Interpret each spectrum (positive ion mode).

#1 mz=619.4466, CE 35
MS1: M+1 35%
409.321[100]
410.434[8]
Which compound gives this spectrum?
Ion formula probably C39H59N2O4+. A better scan would help confirm this. (p = 0.72). Observed at 100.5 min.
Peak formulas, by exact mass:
- 409.321 C27H41N2O+

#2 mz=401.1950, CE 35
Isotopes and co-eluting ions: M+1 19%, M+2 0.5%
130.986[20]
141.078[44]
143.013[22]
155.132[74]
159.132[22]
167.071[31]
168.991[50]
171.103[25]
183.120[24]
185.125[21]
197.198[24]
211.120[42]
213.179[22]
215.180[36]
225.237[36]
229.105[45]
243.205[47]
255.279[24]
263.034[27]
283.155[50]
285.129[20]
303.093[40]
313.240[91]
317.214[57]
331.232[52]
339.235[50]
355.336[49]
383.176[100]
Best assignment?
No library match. No formula scored well. By mass alone: 167.071 C9H11O3+. Observed at 87.9 min.

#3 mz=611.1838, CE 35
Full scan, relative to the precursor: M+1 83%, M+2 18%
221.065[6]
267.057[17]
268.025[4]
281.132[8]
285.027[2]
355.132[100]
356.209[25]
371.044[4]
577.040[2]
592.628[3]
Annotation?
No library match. No formula scored well. Observed at 97.9 min.

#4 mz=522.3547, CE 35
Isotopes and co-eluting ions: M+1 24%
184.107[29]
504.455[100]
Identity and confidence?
Ion formula probably C26H53NO7P+. A better scan would help confirm this. Some main peaks are unassigned, so the spectrum may be mixed. Observed at 93.0 min.

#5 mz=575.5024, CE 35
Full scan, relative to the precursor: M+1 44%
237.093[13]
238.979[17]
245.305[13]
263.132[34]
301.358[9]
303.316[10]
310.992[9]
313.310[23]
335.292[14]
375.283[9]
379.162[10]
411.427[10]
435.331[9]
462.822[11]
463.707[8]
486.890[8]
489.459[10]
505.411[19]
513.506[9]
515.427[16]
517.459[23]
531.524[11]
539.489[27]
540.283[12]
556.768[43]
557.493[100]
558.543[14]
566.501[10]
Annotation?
Ion formula probably C37H67O4+. Some main peaks are unassigned, so the spectrum may be mixed. Observed at 92.3 min.

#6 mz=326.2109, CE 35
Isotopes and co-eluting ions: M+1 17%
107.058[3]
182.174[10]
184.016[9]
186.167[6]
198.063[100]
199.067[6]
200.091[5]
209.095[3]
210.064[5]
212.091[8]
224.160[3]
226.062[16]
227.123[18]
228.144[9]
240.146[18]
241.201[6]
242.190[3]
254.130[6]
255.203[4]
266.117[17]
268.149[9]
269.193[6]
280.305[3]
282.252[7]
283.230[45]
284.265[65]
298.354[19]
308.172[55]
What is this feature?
Ion formula probably C21H28NO2+. A better scan would help confirm this. Some main peaks are unassigned, so the spectrum may be mixed. Observed at 96.4 min.

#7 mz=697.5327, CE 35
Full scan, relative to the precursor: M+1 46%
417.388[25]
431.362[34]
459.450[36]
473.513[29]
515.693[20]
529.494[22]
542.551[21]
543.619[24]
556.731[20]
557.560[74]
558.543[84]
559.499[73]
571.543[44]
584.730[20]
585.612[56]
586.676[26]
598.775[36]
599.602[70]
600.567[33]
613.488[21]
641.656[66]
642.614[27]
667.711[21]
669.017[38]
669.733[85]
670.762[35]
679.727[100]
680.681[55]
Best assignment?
Reads as inorganic or metal-containing ion. (p = 0.65). Observed at 99.5 min.

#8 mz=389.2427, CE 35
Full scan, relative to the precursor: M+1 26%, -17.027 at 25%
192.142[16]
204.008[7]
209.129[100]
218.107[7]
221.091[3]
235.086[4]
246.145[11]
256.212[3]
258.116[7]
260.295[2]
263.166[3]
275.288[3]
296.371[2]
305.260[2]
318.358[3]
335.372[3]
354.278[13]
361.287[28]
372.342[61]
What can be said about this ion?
Ion formula probably C22H33N2O4+. Some main peaks are unassigned, so the spectrum may be mixed. Observed at 88.5 min.

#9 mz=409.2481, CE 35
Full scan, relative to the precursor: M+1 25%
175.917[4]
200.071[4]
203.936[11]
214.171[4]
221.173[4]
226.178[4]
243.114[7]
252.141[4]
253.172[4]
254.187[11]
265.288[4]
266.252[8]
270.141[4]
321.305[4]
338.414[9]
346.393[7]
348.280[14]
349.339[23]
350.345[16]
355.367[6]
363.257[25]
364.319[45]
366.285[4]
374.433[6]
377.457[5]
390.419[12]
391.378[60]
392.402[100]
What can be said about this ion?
Ion formula probably C25H33N2O3+. Some main peaks are unassigned, so the spectrum may be mixed. Observed at 100.5 min.

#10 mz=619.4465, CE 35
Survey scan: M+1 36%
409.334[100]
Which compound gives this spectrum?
Ion formula probably C39H59N2O4+. A better scan would help confirm this. (p = 0.72). Observed at 100.4 min.
Peak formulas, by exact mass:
- 409.334 C28H43NO+•

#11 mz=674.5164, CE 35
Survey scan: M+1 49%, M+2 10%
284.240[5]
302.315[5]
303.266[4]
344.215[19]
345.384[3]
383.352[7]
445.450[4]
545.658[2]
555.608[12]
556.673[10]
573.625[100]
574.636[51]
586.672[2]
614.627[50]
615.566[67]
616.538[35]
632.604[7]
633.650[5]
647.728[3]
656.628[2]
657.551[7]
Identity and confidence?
Reads as inorganic or metal-containing ion. (p = 0.65). Observed at 92.5 min.

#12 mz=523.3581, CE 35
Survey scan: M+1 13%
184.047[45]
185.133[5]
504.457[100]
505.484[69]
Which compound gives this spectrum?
Ion formula probably C26H53NO7P+. What was isolated is the M+1 isotope of that ion. Observed at 93.4 min.

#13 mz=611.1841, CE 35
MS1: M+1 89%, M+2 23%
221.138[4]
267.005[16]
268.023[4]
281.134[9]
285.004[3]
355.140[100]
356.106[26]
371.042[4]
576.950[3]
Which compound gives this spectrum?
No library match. No formula scored well. Observed at 98.6 min.

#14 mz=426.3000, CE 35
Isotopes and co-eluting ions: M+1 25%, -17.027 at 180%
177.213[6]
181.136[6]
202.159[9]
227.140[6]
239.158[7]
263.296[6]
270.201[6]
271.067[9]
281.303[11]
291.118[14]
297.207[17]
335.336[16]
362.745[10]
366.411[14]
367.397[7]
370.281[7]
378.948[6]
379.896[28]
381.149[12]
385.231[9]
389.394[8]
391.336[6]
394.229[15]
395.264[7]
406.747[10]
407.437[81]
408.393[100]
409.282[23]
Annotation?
Ion formula probably C27H40NO3+. Some main peaks are unassigned, so the spectrum may be mixed. Observed at 100.8 min.

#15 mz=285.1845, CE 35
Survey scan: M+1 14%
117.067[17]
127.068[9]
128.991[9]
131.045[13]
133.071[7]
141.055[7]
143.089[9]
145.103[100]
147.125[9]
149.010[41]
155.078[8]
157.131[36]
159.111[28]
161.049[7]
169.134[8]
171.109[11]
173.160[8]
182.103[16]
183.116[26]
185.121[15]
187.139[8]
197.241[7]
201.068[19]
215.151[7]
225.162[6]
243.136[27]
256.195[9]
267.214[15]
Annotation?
Ion formula probably C19H25O2+. A better scan would help confirm this. Some main peaks are unassigned, so the spectrum may be mixed. Observed at 95.6 min.

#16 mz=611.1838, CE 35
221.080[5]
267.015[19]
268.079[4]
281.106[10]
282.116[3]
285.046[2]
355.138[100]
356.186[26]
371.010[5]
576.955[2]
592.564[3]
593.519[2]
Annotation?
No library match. No formula scored well. The spectrum may be mixed. Observed at 96.1 min.

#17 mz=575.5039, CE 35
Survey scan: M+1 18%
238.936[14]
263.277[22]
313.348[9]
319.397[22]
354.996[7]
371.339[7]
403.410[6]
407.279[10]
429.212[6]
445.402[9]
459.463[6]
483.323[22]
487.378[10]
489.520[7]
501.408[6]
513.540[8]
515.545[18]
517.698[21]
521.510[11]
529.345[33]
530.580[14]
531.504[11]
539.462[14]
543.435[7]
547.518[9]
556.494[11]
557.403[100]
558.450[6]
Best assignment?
Ion formula probably C37H67O4+. A better scan would help confirm this. Some main peaks are unassigned, so the spectrum may be mixed. Observed at 95.9 min.

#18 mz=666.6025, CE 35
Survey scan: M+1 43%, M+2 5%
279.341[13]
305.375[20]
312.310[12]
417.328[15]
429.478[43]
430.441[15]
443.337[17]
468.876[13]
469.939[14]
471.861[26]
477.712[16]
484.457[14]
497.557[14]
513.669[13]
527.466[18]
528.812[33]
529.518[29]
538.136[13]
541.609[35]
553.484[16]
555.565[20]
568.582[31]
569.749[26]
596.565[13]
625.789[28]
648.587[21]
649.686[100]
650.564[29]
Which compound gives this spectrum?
Ion formula probably C41H80NO5+. Some main peaks are unassigned, so the spectrum may be mixed. Observed at 99.3 min.

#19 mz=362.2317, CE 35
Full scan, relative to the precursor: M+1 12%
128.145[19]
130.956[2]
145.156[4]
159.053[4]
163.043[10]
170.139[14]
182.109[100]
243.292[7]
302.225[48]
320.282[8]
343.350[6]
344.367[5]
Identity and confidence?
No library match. Ranked ion formulas (unconfirmed): C21H32NO4+ (36% of fragment height). Observed at 92.5 min.

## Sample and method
Listed for the study as a whole: Petroselinum crispum, blank sample
Acquired on: LTQ-FT (Thermo Fisher Scientific)
Run details: organism: Petroselinum crispum; treatment: cultivation shelf grown, 34S labeled; tissue: root; cultivar: Paramount
Title: LC-MS analysis of parsley
